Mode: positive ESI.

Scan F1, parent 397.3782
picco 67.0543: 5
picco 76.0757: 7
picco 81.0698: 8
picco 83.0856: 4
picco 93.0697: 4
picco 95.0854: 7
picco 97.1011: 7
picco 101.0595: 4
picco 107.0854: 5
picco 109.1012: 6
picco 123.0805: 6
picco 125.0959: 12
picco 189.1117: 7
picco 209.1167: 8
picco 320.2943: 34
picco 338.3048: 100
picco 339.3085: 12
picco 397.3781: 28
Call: Ion formula probably C24H49N2O2+. Eluted at 317 s.
Peaks:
  m/z 67.0543 C5H7+
  m/z 76.0757 C3H10NO+
  m/z 81.0698 C6H9+
  m/z 83.0856 C6H11+
  m/z 95.0854 C7H11+
  m/z 97.1011 C7H13+
  m/z 101.0595 C5H9O2+
  m/z 107.0854 C8H11+
  m/z 109.1012 C8H13+
  m/z 123.0805 C8H11O+
  m/z 125.0959 C8H13O+
  m/z 320.2943 C21H38NO+ (C3H11NO lost)
  m/z 338.3048 C21H40NO2+ (C3H9N lost)
  m/z 397.3781 C24H49N2O2+ precursor
Chance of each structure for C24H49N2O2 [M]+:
  CCCCCCC(O)CC=CCCCCCCCC(=O)NCCC[N+](C)(C)C 0.30
  something else 0.70

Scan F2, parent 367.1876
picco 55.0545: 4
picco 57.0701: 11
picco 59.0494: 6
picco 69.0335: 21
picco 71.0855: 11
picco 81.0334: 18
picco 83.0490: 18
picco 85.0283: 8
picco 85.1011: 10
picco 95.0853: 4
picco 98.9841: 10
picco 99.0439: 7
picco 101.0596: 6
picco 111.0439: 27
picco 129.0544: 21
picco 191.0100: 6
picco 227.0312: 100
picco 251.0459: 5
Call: Ion formula probably C16H32O7P+. This spectrum alone may not be enough to confirm it. Eluted at 318 s.
Peaks:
  m/z 55.0545 C4H7+
  m/z 57.0701 C4H9+
  m/z 59.0494 C3H7O+
  m/z 69.0335 C4H5O+
  m/z 71.0855 C5H11+
  m/z 81.0334 C5H5O+
  m/z 83.0490 C5H7O+
  m/z 85.0283 C4H5O2+
  m/z 85.1011 C6H13+
  m/z 95.0853 C7H11+
  m/z 98.9841 H4O4P+
  m/z 99.0439 C5H7O2+
  m/z 101.0596 C5H9O2+
  m/z 111.0439 C6H7O2+
  m/z 129.0544 C6H9O3+
  m/z 191.0100 C6H8O5P+
  m/z 227.0312 C6H12O7P+

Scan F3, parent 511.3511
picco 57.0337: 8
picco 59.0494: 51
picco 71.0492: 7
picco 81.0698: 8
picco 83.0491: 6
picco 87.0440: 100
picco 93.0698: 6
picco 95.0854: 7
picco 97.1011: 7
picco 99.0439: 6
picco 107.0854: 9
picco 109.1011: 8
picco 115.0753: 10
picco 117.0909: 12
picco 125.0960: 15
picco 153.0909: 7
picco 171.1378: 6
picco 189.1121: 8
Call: Fragments with one fitting formula: 171.1378 C10H19O2+, 153.0909 C9H13O2+, 125.0960 C8H13O+, 117.0909 C6H13O2+, 115.0753 C6H11O2+, 109.1011 C8H13+, 107.0854 C8H11+, 99.0439 C5H7O2+, 97.1011 C7H13+, 95.0854 C7H11+, 93.0698 C7H9+, 87.0440 C4H7O2+, 83.0491 C5H7O+, 81.0698 C6H9+, 71.0492 C4H7O+, 59.0494 C3H7O+, 57.0337 C3H5O+. Formula candidates: C31H47N2O4+ (100% of fragment height). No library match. Eluted at 336 s.

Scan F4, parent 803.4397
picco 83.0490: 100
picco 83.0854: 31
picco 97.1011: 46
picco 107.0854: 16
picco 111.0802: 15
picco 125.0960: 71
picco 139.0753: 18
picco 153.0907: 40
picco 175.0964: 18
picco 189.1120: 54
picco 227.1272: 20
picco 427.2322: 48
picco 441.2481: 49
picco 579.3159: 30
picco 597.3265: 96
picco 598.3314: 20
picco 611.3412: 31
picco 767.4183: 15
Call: Precursor loses 2 H2O to 767.4183. Fragments with one fitting formula: 139.0753 C8H11O2+, 125.0960 C8H13O+, 111.0802 C7H11O+, 107.0854 C8H11+, 97.1011 C7H13+, 83.0854 C6H11+, 83.0490 C5H7O+. Formula: undetermined. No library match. Eluted at 357 s.

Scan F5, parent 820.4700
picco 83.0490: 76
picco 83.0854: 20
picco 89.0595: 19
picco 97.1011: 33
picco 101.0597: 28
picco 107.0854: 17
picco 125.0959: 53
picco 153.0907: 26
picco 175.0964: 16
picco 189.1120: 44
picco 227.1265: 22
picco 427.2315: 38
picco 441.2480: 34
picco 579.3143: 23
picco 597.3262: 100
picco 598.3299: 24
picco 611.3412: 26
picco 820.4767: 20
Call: Fragments with one fitting formula: 125.0959 C8H13O+, 107.0854 C8H11+, 101.0597 C5H9O2+, 97.1011 C7H13+, 89.0595 C4H9O2+, 83.0854 C6H11+, 83.0490 C5H7O+. Formula: undetermined. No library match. Eluted at 358 s.

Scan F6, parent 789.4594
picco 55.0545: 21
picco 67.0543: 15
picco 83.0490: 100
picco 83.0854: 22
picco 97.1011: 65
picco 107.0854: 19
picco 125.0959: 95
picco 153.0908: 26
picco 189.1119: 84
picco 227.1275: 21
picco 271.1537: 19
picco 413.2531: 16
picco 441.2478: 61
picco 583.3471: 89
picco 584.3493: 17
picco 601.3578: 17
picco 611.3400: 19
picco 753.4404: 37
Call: Fragments with one fitting formula: 153.0908 C9H13O2+, 125.0959 C8H13O+, 107.0854 C8H11+, 97.1011 C7H13+, 83.0854 C6H11+, 83.0490 C5H7O+, 67.0543 C5H7+, 55.0545 C4H7+. Formula: undetermined. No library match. Eluted at 363 s.

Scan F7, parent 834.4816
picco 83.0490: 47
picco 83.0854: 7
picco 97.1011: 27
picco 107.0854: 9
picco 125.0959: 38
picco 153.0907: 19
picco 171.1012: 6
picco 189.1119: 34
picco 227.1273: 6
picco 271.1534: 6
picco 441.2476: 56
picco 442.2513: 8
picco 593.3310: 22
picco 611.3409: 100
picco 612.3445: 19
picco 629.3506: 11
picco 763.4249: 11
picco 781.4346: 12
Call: Fragments with one fitting formula: 171.1012 C9H15O3+, 125.0959 C8H13O+, 107.0854 C8H11+, 97.1011 C7H13+, 83.0854 C6H11+, 83.0490 C5H7O+. Formula: undetermined. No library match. Eluted at 366 s.

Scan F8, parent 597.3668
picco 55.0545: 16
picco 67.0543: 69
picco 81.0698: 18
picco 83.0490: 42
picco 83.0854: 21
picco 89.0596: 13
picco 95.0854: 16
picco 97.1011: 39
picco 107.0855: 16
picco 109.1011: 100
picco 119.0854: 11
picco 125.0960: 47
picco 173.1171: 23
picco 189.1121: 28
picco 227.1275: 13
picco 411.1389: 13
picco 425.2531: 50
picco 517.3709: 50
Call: Fragments with one fitting formula: 173.1171 C9H17O3+, 125.0960 C8H13O+, 119.0854 C9H11+, 109.1011 C8H13+, 107.0855 C8H11+, 97.1011 C7H13+, 95.0854 C7H11+, 89.0596 C4H9O2+, 83.0854 C6H11+, 83.0490 C5H7O+, 81.0698 C6H9+, 67.0543 C5H7+, 55.0545 C4H7+. Formula: undetermined. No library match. Eluted at 374 s.

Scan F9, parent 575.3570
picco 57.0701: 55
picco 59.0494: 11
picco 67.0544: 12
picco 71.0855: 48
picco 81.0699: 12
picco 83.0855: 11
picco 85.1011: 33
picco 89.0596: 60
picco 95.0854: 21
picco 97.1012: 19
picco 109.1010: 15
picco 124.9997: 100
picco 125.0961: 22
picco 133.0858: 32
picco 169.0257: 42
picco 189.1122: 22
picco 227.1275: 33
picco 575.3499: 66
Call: Fragments with one fitting formula: 133.0858 C6H13O3+, 125.0961 C8H13O+, 109.1010 C8H13+, 97.1012 C7H13+, 95.0854 C7H11+, 89.0596 C4H9O2+, 85.1011 C6H13+, 83.0855 C6H11+, 81.0699 C6H9+, 71.0855 C5H11+, 67.0544 C5H7+, 59.0494 C3H7O+, 57.0701 C4H9+. Formula: undetermined. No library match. Eluted at 377 s.

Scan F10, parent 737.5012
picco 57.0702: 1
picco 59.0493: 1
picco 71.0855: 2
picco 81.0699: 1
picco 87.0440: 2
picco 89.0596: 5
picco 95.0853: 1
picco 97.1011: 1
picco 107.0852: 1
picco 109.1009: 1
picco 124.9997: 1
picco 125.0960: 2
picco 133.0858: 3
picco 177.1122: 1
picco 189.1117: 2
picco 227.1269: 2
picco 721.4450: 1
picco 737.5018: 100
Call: Likely PPG (12), CC(O)COC(C)COC(C)COC(C)COC(C)COC(C)COC(C)COC(C)COC(C)COC(C)COC(C)COC(C)CO (C36H74O13, [M+Na]+). Likely class: Organooxygen compounds. This ion alone may not settle the call. Eluted at 379 s.
Peaks:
  m/z 57.0702 C4H9+
  m/z 59.0493 C3H7O+
  m/z 71.0855 C5H11+
  m/z 81.0699 C6H9+
  m/z 87.0440 C4H7O2+
  m/z 89.0596 C4H9O2+ (piece *COC(C)CO)
  m/z 95.0853 C7H11+
  m/z 97.1011 C7H13+
  m/z 107.0852 C8H11+
  m/z 109.1009 C8H13+
  m/z 125.0960 C8H13O+
  m/z 133.0858 C6H13O3+
  m/z 177.1122 C8H17O4+
  m/z 189.1117 C9H17O4+
  m/z 227.1269 C12H19O4+
  m/z 737.5018 C36H74NaO13+ precursor

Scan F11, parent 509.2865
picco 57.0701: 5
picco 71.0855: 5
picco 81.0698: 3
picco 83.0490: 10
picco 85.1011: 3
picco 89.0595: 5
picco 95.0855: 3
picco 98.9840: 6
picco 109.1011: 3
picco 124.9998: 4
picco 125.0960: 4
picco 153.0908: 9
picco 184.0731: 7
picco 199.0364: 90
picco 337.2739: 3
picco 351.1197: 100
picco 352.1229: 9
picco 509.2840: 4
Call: Formula candidates: C24H46O9P+ (95% of fragment height); C29H42NaO6+ (95% of fragment height). Top candidate: [M+H]+ of C24H45O9P. Under C24H46O9P+: fragment formulas: 351.1197 C14H24O8P+, 199.0364 C5H12O6P+, 153.0908 C9H13O2+, 125.0960 C8H13O+, 98.9840 H4O4P+, 89.0595 C4H9O2+, 83.0490 C5H7O+, 71.0855 C5H11+, 57.0701 C4H9+. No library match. Eluted at 380 s.

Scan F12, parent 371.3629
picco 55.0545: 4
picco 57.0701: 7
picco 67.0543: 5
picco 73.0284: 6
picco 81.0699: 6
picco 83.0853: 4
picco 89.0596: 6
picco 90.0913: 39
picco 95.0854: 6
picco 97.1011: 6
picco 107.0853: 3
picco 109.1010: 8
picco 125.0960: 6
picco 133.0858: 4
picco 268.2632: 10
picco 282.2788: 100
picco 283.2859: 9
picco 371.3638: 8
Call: Ion C22H47N2O2+, likely [M]+ of C22H47N2O2; structure open. Eluted at 385 s.
Peaks:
  m/z 57.0701 C4H9+
  m/z 67.0543 C5H7+
  m/z 73.0284 C3H5O2+
  m/z 81.0699 C6H9+
  m/z 90.0913 C4H12NO+
  m/z 95.0854 C7H11+
  m/z 97.1011 C7H13+
  m/z 109.1010 C8H13+
  m/z 125.0960 C8H13O+
  m/z 268.2632 C17H34NO+
  m/z 282.2788 C18H36NO+ (C4H11NO lost)
  m/z 371.3638 C22H47N2O2+ precursor
Chance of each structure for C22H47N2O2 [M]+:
  CCCCCCCCCCCCCCC(=O)NCCC[N+](C)(C)CCO 0.24
  CCCCCCCCCCCCCCCC(=O)NCC[N+](C)(C)CCO (in silico) 0.15
  something else 0.61

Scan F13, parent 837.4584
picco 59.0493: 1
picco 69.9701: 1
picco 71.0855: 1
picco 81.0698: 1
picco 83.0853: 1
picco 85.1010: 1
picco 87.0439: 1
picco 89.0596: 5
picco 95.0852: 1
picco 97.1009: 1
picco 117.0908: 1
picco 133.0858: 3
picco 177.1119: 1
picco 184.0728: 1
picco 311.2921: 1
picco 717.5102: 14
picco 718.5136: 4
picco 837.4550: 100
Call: Fragments with one fitting formula: 133.0858 C6H13O3+, 89.0596 C4H9O2+, 87.0439 C4H7O2+, 85.1010 C6H13+, 81.0698 C6H9+, 71.0855 C5H11+, 59.0493 C3H7O+. Formula: undetermined. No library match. Eluted at 493 s.

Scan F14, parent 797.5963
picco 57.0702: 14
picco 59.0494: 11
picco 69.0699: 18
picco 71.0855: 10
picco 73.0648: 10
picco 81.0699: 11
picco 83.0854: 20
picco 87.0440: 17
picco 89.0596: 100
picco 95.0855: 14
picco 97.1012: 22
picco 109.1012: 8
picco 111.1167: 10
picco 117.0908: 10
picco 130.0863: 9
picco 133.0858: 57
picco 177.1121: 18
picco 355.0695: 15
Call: Ion formula probably C42H85O13+. Eluted at 525 s.
Peaks:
  m/z 57.0702 C4H9+
  m/z 59.0494 C3H7O+
  m/z 69.0699 C5H9+
  m/z 71.0855 C5H11+
  m/z 73.0648 C4H9O+
  m/z 81.0699 C6H9+
  m/z 83.0854 C6H11+
  m/z 87.0440 C4H7O2+
  m/z 89.0596 C4H9O2+
  m/z 95.0855 C7H11+
  m/z 97.1012 C7H13+
  m/z 109.1012 C8H13+
  m/z 111.1167 C8H15+
  m/z 117.0908 C6H13O2+
  m/z 133.0858 C6H13O3+
  m/z 177.1121 C8H17O4+

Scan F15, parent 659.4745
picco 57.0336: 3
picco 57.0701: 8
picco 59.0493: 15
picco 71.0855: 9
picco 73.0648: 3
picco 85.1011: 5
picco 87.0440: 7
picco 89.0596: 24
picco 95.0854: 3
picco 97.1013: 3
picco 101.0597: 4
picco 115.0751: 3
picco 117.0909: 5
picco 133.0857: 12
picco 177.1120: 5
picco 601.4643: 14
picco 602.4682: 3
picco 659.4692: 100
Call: Fragments with one fitting formula: 133.0857 C6H13O3+, 117.0909 C6H13O2+, 115.0751 C6H11O2+, 101.0597 C5H9O2+, 97.1013 C7H13+, 95.0854 C7H11+, 89.0596 C4H9O2+, 87.0440 C4H7O2+, 85.1011 C6H13+, 73.0648 C4H9O+, 71.0855 C5H11+, 59.0493 C3H7O+, 57.0701 C4H9+, 57.0336 C3H5O+. Formula: undetermined. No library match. Eluted at 555 s.

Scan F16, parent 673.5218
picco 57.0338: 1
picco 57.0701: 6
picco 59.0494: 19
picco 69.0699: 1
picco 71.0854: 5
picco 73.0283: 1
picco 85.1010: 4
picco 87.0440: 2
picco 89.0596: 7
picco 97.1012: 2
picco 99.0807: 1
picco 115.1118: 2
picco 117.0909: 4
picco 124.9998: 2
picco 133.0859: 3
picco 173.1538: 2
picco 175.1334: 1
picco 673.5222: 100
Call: Ion C36H74NaO9+, likely [M+Na]+ of C36H74O9; structure open. Likely class: Organooxygen compounds. This ion alone may not settle the call. Eluted at 586 s.
Peaks:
  m/z 57.0338 C3H5O+
  m/z 57.0701 C4H9+
  m/z 59.0494 C3H7O+
  m/z 69.0699 C5H9+
  m/z 71.0854 C5H11+
  m/z 85.1010 C6H13+
  m/z 87.0440 C4H7O2+
  m/z 97.1012 C7H13+
  m/z 115.1118 C7H15O+
  m/z 117.0909 C6H13O2+
  m/z 173.1538 C10H21O2+
  m/z 673.5222 C36H74NaO9+ precursor

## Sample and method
Source given for the study: built environment
Instrument: Q Exactive
Sample metadata: setting: office building; extract: 50% ethanol; method: C18 positive ESI Q Exactive Plus; surface location: floor_addIfOfficeOrLab; material: linoleum surface swab
Dataset: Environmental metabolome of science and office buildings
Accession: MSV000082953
